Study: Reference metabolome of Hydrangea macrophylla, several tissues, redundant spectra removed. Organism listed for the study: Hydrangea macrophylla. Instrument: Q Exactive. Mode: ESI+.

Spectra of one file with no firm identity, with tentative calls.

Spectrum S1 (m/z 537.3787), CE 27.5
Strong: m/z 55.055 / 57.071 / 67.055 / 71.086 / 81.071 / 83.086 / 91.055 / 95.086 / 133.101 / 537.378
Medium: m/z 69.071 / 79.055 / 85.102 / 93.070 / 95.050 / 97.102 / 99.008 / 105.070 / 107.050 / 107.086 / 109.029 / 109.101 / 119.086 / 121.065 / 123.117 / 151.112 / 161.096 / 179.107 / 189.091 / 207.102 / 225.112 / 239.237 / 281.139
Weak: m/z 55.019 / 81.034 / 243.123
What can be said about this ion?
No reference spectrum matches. No formula scored well. By mass alone: 161.096 C11H13O+, 151.112 C10H15O+, 133.101 C10H13+, 123.117 C9H15+, 121.065 C8H9O+, 119.086 C9H11+, 109.101 C8H13+, 109.029 C6H5O2+, 107.086 C8H11+, 107.050 C7H7O+, 105.070 C8H9+, 99.008 C4H3O3+, 97.102 C7H13+, 95.086 C7H11+, 95.050 C6H7O+, 93.070 C7H9+, 91.055 C7H7+, 85.102 C6H13+, 83.086 C6H11+, 81.071 C6H9+, 79.055 C6H7+.

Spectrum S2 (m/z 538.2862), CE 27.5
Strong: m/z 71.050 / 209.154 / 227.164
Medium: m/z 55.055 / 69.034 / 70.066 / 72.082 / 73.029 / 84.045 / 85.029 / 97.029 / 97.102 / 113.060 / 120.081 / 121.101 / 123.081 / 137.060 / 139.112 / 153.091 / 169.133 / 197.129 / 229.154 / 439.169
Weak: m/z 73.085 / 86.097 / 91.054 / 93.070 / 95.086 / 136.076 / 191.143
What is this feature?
Tentative composition C24H44NO12+.
Peaks: m/z 55.055 C4H7+; m/z 69.034 C4H5O+; m/z 71.050 C4H7O+; m/z 73.029 C3H5O2+; m/z 85.029 C4H5O2+; m/z 91.054 C7H7+; m/z 93.070 C7H9+; m/z 95.086 C7H11+; m/z 97.029 C5H5O2+; m/z 97.102 C7H13+; m/z 113.060 C6H9O2+; m/z 121.101 C9H13+; m/z 123.081 C8H11O+; m/z 137.060 C8H9O2+; m/z 139.112 C9H15O+; m/z 153.091 C9H13O2+; m/z 191.143 C13H19O+; m/z 209.154 C13H21O2+; m/z 227.164 C13H23O3+

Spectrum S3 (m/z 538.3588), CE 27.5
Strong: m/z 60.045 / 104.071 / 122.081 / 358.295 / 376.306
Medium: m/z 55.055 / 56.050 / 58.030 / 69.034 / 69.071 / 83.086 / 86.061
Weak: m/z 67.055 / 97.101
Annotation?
Tentative composition C26H52NO10+.
Peaks: m/z 55.055 C4H7+; m/z 56.050 C3H6N+; m/z 58.030 C2H4NO+; m/z 60.045 C2H6NO+; m/z 67.055 C5H7+; m/z 69.034 C4H5O+; m/z 69.071 C5H9+; m/z 83.086 C6H11+; m/z 86.061 C4H8NO+; m/z 97.101 C7H13+; m/z 104.071 C4H10NO2+; m/z 122.081 C4H12NO3+; m/z 358.295 C20H40NO4+; m/z 376.306 C20H42NO5+

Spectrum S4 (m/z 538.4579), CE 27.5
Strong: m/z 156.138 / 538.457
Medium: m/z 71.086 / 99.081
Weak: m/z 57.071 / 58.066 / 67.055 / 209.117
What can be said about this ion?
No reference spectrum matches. Candidate ion formulas, none certain: C31H60N3O4+ 0.20. By mass alone: 156.138 C9H18NO+, 99.081 C6H11O+.

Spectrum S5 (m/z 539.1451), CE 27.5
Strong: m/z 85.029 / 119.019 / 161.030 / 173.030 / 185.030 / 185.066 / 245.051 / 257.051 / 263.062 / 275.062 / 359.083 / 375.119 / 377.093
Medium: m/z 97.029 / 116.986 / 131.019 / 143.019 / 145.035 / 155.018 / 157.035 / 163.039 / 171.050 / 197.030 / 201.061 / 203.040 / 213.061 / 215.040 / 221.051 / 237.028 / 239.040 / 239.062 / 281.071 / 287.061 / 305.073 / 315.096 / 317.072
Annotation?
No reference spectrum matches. No formula scored well. Losses from the precursor: C6H10O5 to 377.093, C6H12O6 to 359.083, C12H20O10 to 215.040. By mass alone: 97.029 C5H5O2+, 85.029 C4H5O2+.

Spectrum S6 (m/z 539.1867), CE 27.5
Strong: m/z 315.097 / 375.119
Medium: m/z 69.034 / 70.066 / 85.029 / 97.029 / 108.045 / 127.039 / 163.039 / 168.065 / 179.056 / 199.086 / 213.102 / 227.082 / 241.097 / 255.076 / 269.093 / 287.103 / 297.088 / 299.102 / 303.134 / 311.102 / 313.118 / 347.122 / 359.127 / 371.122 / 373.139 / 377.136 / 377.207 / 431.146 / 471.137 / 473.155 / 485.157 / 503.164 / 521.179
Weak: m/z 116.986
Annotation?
Tentative composition C24H31N2O12+.
Peaks: m/z 69.034 C4H5O+; m/z 70.066 C4H8N+; m/z 85.029 C4H5O2+; m/z 97.029 C5H5O2+; m/z 108.045 C6H6NO+; m/z 127.039 C6H7O3+; m/z 163.039 C9H7O3+; m/z 168.065 C8H10NO3+; m/z 179.056 C6H11O6+; m/z 199.086 C12H11N2O+; m/z 213.102 C13H13N2O+; m/z 227.082 C13H11N2O2+; m/z 241.097 C14H13N2O2+; m/z 269.093 C15H13N2O3+; m/z 287.103 C15H15N2O4+; m/z 297.088 C16H13N2O4+; m/z 303.134 C16H19N2O4+; m/z 315.097 C16H15N2O5+; m/z 375.119 C18H19N2O7+; m/z 377.136 C18H21N2O7+; m/z 377.207 C20H29N2O5+; m/z 431.146 C21H23N2O8+; m/z 473.155 C23H25N2O9+ loss of CH6O3; m/z 485.157 C24H25N2O9+ loss of 3 H2O; m/z 521.179 C24H29N2O11+ loss of H2O

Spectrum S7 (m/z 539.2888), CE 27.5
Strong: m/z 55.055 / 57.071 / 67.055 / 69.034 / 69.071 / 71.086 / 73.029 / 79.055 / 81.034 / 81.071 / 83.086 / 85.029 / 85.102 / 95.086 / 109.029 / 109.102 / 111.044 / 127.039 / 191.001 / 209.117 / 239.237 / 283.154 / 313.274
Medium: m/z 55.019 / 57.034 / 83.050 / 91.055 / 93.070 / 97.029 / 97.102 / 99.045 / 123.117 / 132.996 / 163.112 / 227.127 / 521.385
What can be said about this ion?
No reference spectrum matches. No formula scored well. By mass alone: 163.112 C11H15O+, 127.039 C6H7O3+, 123.117 C9H15+, 111.044 C6H7O2+, 109.102 C8H13+, 109.029 C6H5O2+, 99.045 C5H7O2+, 97.102 C7H13+, 97.029 C5H5O2+, 95.086 C7H11+, 93.070 C7H9+, 91.055 C7H7+, 85.102 C6H13+, 85.029 C4H5O2+, 83.086 C6H11+, 83.050 C5H7O+, 81.071 C6H9+.

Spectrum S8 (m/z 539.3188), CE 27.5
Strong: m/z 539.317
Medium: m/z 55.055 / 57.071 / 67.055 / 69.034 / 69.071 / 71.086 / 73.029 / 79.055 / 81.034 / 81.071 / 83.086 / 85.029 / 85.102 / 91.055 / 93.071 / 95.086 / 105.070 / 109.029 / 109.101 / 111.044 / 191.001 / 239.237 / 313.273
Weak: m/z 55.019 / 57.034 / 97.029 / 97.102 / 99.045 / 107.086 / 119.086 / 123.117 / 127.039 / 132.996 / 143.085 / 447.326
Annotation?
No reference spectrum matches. No formula scored well. By mass alone: 143.085 C11H11+, 127.039 C6H7O3+, 123.117 C9H15+, 119.086 C9H11+, 111.044 C6H7O2+, 109.101 C8H13+, 109.029 C6H5O2+, 107.086 C8H11+, 105.070 C8H9+, 99.045 C5H7O2+, 97.102 C7H13+, 97.029 C5H5O2+, 95.086 C7H11+, 93.071 C7H9+, 91.055 C7H7+, 85.102 C6H13+, 85.029 C4H5O2+, 83.086 C6H11+.

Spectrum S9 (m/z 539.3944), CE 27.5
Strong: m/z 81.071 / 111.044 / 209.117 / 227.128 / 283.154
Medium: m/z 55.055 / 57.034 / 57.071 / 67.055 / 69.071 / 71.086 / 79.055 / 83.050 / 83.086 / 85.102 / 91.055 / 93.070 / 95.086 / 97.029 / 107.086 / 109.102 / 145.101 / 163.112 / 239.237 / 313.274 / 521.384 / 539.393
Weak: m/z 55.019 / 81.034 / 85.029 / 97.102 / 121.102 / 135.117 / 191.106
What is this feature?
Tentative composition C31H55O7+.
Peaks: m/z 55.019 C3H3O+; m/z 55.055 C4H7+; m/z 57.034 C3H5O+; m/z 57.071 C4H9+; m/z 67.055 C5H7+; m/z 69.071 C5H9+; m/z 71.086 C5H11+; m/z 79.055 C6H7+; m/z 81.034 C5H5O+; m/z 81.071 C6H9+; m/z 83.050 C5H7O+; m/z 83.086 C6H11+; m/z 85.029 C4H5O2+; m/z 85.102 C6H13+; m/z 91.055 C7H7+; m/z 93.070 C7H9+; m/z 95.086 C7H11+; m/z 97.029 C5H5O2+; m/z 97.102 C7H13+; m/z 107.086 C8H11+; m/z 109.102 C8H13+; m/z 111.044 C6H7O2+; m/z 121.102 C9H13+; m/z 135.117 C10H15+; m/z 145.101 C11H13+; m/z 163.112 C11H15O+; m/z 209.117 C12H17O3+; m/z 227.128 C12H19O4+; m/z 239.237 C16H31O+; m/z 283.154 C15H23O5+; m/z 313.274 C19H37O3+; m/z 521.384 C31H53O6+ loss of H2O; m/z 539.393 C31H55O7+ (precursor)

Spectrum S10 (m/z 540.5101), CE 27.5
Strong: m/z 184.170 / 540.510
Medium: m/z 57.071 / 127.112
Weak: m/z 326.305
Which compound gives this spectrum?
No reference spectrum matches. Candidate ion formulas, none certain: C32H66N3O3+ 0.21. By mass alone: 127.112 C8H15O+.

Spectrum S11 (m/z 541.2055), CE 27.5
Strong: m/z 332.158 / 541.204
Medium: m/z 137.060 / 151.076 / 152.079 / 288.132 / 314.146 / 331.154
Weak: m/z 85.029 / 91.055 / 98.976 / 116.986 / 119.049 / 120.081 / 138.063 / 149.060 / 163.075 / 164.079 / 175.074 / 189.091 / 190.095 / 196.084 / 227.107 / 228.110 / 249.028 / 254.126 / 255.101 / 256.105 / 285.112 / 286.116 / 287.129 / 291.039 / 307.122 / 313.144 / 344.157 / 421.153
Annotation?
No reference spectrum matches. No formula scored well. By mass alone: 120.081 C8H10N+, 91.055 C7H7+, 85.029 C4H5O2+.

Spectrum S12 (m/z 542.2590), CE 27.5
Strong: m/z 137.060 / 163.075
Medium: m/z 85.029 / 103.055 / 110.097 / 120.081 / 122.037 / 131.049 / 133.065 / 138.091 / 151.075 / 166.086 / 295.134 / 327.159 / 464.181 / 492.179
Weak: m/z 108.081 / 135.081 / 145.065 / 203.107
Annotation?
Tentatively Secoisolariciresinol monoglucoside, COc1cc(CC(CO)C(COC2OC(CO)C(O)C(O)C2O)Cc2ccc(O)c(OC)c2)ccc1O or a related isomer (C26H36O11, [M+NH4]+). Class: Lignan glycosides.
Ranked candidates for C26H36O11 [M+NH4]+: Secoisolariciresinol monoglucoside, COc1cc(CC(CO)C(COC2OC(CO)C(O)C(O)C2O)Cc2ccc(O)c(OC)c2)ccc1O, p=0.21; COc1cc(CC(CO)C(CO)Cc2ccc(OC3OC(CO)C(O)C(O)C3O)c(OC)c2)ccc1O, p=0.03; other, p=0.76
Peaks: m/z 85.029 C4H5O2+; m/z 103.055 C8H7+; m/z 131.049 C9H7O+; m/z 133.065 C9H9O+; m/z 135.081 C9H11O+; m/z 137.060 C8H9O2+; m/z 145.065 C10H9O+; m/z 151.075 C9H11O2+; m/z 163.075 C10H11O2+; m/z 166.086 C9H12NO2+; m/z 203.107 C13H15O2+; m/z 295.134 C19H19O3+

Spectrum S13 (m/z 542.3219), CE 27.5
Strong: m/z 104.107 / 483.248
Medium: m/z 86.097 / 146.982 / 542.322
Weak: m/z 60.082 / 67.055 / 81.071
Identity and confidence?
Ion C26H50NNaO7P+, likely [M+Na]+ of C26H50NO7P; structure open. Class: Glycerophospholipids.
Peaks: m/z 60.082 C3H10N+; m/z 67.055 C5H7+; m/z 81.071 C6H9+; m/z 86.097 C5H12N+; m/z 104.107 C5H14NO+; m/z 146.982 C2H5NaO4P+; m/z 483.248 C23H41NaO7P+ loss of C3H9N; m/z 542.322 C26H50NNaO7P+ (precursor)

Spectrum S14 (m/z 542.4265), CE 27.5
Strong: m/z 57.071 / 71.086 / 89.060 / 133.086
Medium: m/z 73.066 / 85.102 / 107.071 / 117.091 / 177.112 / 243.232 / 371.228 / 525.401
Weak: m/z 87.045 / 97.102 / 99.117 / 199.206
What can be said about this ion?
Tentatively CCCCCCCCCCCOCCOCCOCCOCCOCCOCCOCCOCCO or a related isomer (C27H56O9, [M+NH4]+).
Ranked candidates for C27H56O9 [M+NH4]+: CCCCCCCCCCCOCCOCCOCCOCCOCCOCCOCCOCCO, p=0.60; other, p=0.40
Peaks: m/z 57.071 C4H9+; m/z 71.086 C5H11+; m/z 73.066 C4H9O+; m/z 85.102 C6H13+; m/z 87.045 C4H7O2+; m/z 89.060 C4H9O2+; m/z 97.102 C7H13+; m/z 99.117 C7H15+; m/z 107.071 C4H11O3+; m/z 117.091 C6H13O2+; m/z 133.086 C6H13O3+; m/z 177.112 C8H17O4+; m/z 199.206 C13H27O+; m/z 243.232 C15H31O2+; m/z 371.228 C16H35O9+; m/z 525.401 C27H57O9+ loss of NH3

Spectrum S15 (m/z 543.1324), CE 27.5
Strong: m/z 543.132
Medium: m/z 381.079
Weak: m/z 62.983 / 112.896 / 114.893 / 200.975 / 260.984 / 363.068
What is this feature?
Tentative composition C21H28NaO15+.
Peaks: m/z 381.079 C15H18NaO10+; m/z 543.132 C21H28NaO15+ (precursor)
